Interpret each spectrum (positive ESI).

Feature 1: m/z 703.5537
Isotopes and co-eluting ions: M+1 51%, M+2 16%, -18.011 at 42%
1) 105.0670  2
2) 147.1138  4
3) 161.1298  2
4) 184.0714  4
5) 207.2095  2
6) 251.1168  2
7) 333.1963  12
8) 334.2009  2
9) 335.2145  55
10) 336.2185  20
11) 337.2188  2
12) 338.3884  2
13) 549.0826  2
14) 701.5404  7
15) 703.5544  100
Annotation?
C45H76NaO4+; most likely C45H76O4 as [M+Na]+. No structure assigned. This scan alone may not settle the call. It comes off at 1140 s. CE 20.
Annotated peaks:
- 703.5544 = C45H76NaO4+ precursor
- 335.2145 = C18H32NaO4+

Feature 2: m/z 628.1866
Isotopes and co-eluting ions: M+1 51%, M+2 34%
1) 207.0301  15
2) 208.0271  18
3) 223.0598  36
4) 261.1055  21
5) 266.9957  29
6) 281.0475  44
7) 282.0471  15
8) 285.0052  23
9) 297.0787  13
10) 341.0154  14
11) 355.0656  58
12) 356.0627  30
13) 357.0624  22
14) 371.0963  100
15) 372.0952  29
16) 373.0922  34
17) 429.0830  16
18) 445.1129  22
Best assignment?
Tentative composition C27H34NO16+. This scan alone may not settle the call. It comes off at 1138 s. CE 20.
Annotated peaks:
- 429.0830 = C14H21O15+
- 371.0963 = C16H19O10+
- 355.0656 = C15H15O10+
- 297.0787 = C10H17O10+
- 285.0052 = C7H9O12+
- 282.0471 = C8H12NO10+
- 281.0475 = C9H13O10+
- 266.9957 = C7H7O11+
- 223.0598 = C11H11O5+

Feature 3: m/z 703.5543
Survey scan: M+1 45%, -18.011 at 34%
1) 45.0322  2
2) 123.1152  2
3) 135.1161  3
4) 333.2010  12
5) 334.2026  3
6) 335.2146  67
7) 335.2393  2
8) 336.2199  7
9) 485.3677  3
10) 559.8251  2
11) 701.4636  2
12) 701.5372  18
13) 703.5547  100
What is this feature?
A weak lead: CE 18:2;O2, C45H76O4, [M+Na]+. It comes off at 1139 s. CE 20.
Annotated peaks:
- 703.5547 = C45H76NaO4+ precursor
- 335.2146 = C18H32NaO4+
- 135.1161 = C10H15+

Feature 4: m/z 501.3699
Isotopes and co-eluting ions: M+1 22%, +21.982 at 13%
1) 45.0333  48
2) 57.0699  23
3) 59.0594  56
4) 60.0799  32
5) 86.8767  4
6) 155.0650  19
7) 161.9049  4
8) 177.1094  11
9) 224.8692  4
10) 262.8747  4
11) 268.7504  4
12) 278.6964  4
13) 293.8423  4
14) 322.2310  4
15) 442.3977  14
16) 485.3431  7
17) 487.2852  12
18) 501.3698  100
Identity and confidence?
Low-mass fragments fit 60.0799 C3H10N+, 59.0594 C2H7N2+, 57.0699 C4H9+, 45.0333 C2H5O+. No confident formula. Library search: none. It comes off at 1140 s. CE 20.

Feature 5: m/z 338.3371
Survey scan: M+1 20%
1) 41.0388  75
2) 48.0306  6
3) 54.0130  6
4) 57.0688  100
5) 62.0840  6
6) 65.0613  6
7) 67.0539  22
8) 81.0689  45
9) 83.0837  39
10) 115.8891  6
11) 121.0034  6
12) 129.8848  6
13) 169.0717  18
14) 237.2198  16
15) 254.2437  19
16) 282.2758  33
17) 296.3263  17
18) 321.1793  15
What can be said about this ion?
Ion formula C22H44NO+; adduct and structure open. This scan alone may not settle the call. It comes off at 1141 s. CE 20.
Annotated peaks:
- 296.3263 = C20H42N+ loss of C2H2O
- 282.2758 = C18H36NO+ loss of C4H8
- 254.2437 = C16H32NO+ loss of C6H12
- 237.2198 = C16H29O+
- 83.0837 = C6H11+
- 81.0689 = C6H9+
- 67.0539 = C5H7+
- 57.0688 = C4H9+
- 41.0388 = C3H5+

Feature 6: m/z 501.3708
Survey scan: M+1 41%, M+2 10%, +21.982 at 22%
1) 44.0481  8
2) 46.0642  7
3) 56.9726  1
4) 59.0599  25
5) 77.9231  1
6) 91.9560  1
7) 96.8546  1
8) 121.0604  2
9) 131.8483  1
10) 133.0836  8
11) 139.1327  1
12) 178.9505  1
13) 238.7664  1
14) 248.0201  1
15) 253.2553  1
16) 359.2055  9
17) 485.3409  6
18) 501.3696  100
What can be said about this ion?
Low-mass fragments fit 59.0599 C2H7N2+, 46.0642 C2H8N+, 44.0481 C2H6N+. No confident formula. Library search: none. It comes off at 1138 s. CE 20.

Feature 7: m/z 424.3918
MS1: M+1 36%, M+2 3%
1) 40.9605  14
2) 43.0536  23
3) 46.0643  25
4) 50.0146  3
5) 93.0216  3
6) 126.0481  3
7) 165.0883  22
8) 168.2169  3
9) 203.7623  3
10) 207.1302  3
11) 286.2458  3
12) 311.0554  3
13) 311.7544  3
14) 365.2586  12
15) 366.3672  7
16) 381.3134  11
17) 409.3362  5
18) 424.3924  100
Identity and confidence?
Low-mass fragments fit 46.0643 C2H8N+, 43.0536 C3H7+. No confident formula. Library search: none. It comes off at 1138 s. CE 20.

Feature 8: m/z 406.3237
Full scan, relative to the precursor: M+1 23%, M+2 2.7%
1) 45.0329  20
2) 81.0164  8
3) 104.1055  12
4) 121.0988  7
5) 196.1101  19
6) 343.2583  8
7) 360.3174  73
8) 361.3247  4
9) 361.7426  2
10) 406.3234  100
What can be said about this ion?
Tentative composition C23H45NNaO3+. Another ion of the same compound would help confirm this. It comes off at 1140 s. CE 20.

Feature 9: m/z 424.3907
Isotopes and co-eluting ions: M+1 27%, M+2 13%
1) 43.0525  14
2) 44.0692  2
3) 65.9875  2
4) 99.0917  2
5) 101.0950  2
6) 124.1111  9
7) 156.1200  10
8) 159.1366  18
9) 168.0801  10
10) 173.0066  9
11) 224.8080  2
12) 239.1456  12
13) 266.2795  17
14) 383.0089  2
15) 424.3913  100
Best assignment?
Low-mass fragments fit 99.0917 C5H11N2+, 43.0525 C3H7+. No confident formula. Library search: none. It comes off at 1139 s. CE 20.

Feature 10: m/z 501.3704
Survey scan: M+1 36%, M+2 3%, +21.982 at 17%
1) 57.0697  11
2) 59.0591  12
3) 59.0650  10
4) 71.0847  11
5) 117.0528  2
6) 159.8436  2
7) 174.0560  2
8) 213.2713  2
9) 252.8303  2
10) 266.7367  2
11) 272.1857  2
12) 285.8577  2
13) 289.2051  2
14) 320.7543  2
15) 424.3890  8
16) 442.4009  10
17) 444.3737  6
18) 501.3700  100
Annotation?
Low-mass fragments fit 117.0528 C5H9O3+, 71.0847 C5H11+, 59.0591 C2H7N2+, 57.0697 C4H9+. Formula candidates: C27H53N2O4S+ (57% of fragment height). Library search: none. It comes off at 1139 s. CE 20.

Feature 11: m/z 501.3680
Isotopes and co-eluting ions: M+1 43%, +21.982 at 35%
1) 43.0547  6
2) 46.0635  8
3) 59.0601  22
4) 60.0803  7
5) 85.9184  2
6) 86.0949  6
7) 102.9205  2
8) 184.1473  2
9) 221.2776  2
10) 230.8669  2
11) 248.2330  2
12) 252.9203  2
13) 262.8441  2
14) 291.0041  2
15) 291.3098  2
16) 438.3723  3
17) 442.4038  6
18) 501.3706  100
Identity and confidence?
Low-mass fragments fit 86.0949 C5H12N+, 60.0803 C3H10N+, 59.0601 C2H7N2+, 46.0635 C2H8N+, 43.0547 C3H7+. Commonly read as 86.0949 (leucine or isoleucine immonium), though other structures fit. No confident formula. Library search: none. It comes off at 1139 s. CE 20.

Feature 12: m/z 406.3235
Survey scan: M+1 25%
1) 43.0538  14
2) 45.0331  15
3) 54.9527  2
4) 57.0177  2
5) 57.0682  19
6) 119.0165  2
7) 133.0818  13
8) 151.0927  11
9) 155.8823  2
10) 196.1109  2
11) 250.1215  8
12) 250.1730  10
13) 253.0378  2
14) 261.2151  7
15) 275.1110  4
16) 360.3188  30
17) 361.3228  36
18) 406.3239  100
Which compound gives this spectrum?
Tentative composition C23H45NNaO3+. Another ion of the same compound would help confirm this. It comes off at 1141 s. CE 20.
Annotated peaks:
- 406.3239 = C23H45NNaO3+ precursor
- 360.3188 = C22H43NNaO+ loss of CH2O2
- 261.2151 = C16H30NaO+
- 57.0682 = C4H9+
- 45.0331 = C2H5O+
- 43.0538 = C3H7+

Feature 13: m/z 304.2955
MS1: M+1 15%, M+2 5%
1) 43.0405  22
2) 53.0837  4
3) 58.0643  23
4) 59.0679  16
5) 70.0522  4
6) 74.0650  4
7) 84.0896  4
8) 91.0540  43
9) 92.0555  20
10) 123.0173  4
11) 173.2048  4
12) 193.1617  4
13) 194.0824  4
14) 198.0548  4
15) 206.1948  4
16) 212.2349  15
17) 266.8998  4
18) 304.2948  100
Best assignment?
[M]+ of C21H38N; probably Benzododecinium, CCCCCCCCCCCC[N+](C)(C)Cc1ccccc1 or a near isomer. It comes off at 1139 s. CE 20.
Annotated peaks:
- 304.2948 = C21H38N+ precursor
- 212.2349 = C14H30N+ loss of C7H8
- 91.0540 = C7H7+
- 58.0643 = C3H8N+
Possible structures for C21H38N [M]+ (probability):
- Benzododecinium, CCCCCCCCCCCC[N+](C)(C)Cc1ccccc1: 0.84
- none of these: 0.16

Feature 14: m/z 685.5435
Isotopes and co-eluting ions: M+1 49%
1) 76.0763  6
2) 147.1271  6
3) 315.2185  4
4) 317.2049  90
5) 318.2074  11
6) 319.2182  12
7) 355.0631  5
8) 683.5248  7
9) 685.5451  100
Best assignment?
C45H74NaO3+; most likely C45H74O3 as [M+Na]+. No structure assigned. This scan alone may not settle the call. It comes off at 1139 s. CE 20.
Annotated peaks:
- 685.5451 = C45H74NaO3+ precursor
- 317.2049 = C18H30NaO3+

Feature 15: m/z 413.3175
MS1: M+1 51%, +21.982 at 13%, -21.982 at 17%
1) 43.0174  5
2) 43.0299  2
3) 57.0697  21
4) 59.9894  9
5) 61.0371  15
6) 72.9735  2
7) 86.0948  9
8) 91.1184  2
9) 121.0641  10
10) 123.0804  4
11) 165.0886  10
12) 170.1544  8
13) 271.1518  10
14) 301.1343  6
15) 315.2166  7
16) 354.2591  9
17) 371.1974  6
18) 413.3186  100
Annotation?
Low-mass fragments fit 86.0948 C5H12N+, 57.0697 C4H9+, 43.0174 C2H3O+. Commonly read as 86.0948 (leucine or isoleucine immonium), though other structures fit. No confident formula. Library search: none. It comes off at 1140 s. CE 20.

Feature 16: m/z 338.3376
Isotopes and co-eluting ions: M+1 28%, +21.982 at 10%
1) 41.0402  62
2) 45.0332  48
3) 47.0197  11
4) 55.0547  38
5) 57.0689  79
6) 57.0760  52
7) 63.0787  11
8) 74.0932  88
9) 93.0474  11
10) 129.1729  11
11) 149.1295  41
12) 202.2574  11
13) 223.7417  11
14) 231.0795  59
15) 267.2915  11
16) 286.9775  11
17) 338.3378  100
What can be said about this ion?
Ion formula C22H44NO+; adduct and structure open. This scan alone may not settle the call. It comes off at 1140 s. CE 20.

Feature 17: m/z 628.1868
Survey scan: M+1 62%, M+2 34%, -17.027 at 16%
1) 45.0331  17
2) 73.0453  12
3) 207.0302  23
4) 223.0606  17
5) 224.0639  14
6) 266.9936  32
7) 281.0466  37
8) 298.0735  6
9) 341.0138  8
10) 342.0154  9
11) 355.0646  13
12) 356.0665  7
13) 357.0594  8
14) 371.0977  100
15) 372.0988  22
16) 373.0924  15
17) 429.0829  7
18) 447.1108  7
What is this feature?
Reads as siloxane background ion. It comes off at 1139 s. CE 20.

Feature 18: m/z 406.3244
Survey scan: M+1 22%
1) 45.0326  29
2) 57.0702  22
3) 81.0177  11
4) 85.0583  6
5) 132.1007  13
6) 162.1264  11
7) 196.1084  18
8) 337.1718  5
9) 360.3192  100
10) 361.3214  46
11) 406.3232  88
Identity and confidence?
Tentative composition C23H45NNaO3+. Another ion of the same compound would help confirm this. It comes off at 1141 s. CE 20.
Annotated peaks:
- 406.3232 = C23H45NNaO3+ precursor
- 360.3192 = C22H43NNaO+ loss of CH2O2
- 132.1007 = C6H14NO2+
- 57.0702 = C4H9+
- 45.0326 = C2H5O+

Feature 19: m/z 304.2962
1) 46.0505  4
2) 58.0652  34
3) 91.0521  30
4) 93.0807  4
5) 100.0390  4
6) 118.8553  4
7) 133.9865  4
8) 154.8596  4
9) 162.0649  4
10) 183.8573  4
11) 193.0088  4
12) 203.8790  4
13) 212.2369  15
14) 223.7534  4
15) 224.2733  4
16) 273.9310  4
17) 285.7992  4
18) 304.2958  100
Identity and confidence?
[M]+ of C21H38N; probably Benzododecinium, CCCCCCCCCCCC[N+](C)(C)Cc1ccccc1 or a near isomer. Class: Benzene and substituted derivatives. This scan alone may not settle the call. It comes off at 1140 s. CE 20.
Annotated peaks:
- 304.2958 = C21H38N+ precursor
- 212.2369 = C14H30N+ loss of C7H8
- 91.0521 = C7H7+
- 58.0652 = C3H8N+
Possible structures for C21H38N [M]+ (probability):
- Benzododecinium, CCCCCCCCCCCC[N+](C)(C)Cc1ccccc1: 0.78
- none of these: 0.22

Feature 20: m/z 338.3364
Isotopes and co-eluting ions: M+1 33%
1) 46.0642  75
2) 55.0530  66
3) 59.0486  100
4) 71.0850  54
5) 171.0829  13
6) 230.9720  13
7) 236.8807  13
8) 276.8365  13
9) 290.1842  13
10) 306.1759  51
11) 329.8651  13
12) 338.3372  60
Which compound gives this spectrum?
Tentative composition C22H44NO+. This scan alone may not settle the call. It comes off at 1140 s. CE 20.
Annotated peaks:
- 338.3372 = C22H44NO+ precursor
- 71.0850 = C5H11+
- 59.0486 = C3H7O+
- 55.0530 = C4H7+
- 46.0642 = C2H8N+

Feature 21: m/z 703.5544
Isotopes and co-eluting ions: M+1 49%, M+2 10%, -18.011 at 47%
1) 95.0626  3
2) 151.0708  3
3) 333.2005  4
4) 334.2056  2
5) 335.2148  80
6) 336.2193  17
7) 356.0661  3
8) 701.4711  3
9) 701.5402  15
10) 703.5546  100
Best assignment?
C45H76NaO4+; most likely C45H76O4 as [M+Na]+. No structure assigned. This scan alone may not settle the call. It comes off at 1139 s. CE 20.
Annotated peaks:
- 703.5546 = C45H76NaO4+ precursor
- 335.2148 = C18H32NaO4+
- 151.0708 = C7H12NaO2+

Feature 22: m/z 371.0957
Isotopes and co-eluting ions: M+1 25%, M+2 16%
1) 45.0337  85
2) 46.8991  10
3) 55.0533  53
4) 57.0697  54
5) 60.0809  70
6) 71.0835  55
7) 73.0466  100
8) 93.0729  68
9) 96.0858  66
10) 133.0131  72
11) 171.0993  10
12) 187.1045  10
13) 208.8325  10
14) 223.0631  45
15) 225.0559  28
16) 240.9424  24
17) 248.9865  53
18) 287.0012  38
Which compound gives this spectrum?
Tentative composition C16H19O10+. May be an in-source fragment. It comes off at 1141 s. CE 20.
Annotated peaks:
- 287.0012 = C10H7O10+ loss of C6H12
- 248.9865 = C7H5O10+
- 225.0559 = C14H9O3+
- 171.0993 = C9H15O3+
- 133.0131 = C4H5O5+
- 71.0835 = C5H11+
- 57.0697 = C4H9+
- 55.0533 = C4H7+
- 45.0337 = C2H5O+

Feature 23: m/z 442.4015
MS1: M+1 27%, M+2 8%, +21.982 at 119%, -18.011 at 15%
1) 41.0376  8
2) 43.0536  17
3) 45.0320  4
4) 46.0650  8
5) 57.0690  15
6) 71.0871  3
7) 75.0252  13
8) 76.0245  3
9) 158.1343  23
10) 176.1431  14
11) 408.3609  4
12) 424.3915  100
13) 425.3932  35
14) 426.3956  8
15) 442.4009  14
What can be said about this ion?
Losses from the precursor: H2O to 424.3915. Low-mass fragments fit 57.0690 C4H9+, 46.0650 C2H8N+, 43.0536 C3H7+, 41.0376 C3H5+. No confident formula. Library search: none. It comes off at 1141 s. CE 20.

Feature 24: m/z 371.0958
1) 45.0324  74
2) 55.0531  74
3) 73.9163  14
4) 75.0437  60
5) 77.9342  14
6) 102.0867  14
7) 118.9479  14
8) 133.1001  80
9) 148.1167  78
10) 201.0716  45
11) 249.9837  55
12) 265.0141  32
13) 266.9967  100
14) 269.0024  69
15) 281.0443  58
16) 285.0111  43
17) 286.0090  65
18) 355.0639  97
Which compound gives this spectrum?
Tentative composition C16H19O10+. May be an in-source fragment. The spectrum may be mixed. It comes off at 1142 s. CE 20.

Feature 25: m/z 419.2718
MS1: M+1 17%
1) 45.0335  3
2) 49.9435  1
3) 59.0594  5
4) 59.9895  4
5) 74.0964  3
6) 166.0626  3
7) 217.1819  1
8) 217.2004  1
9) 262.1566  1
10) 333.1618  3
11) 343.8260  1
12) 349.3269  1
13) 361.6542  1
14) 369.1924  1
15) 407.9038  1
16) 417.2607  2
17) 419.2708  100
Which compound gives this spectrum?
Low-mass fragments fit 74.0964 C4H12N+, 59.0594 C2H7N2+, 45.0335 C2H5O+. No confident formula. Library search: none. It comes off at 1142 s. CE 20.

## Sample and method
Organism or sample type: Homo sapiens
Mass spectrometer: Bruker TIMS tof MS
Material: urine
Extract: FASP filtrate
Sample metadata: sample source: Urine; chromatography: Reversed phase; Bruker Intensity Solo 1.8 C18-2 (2.1 × 100 mm 1.8 μm 90 Å)
Dataset: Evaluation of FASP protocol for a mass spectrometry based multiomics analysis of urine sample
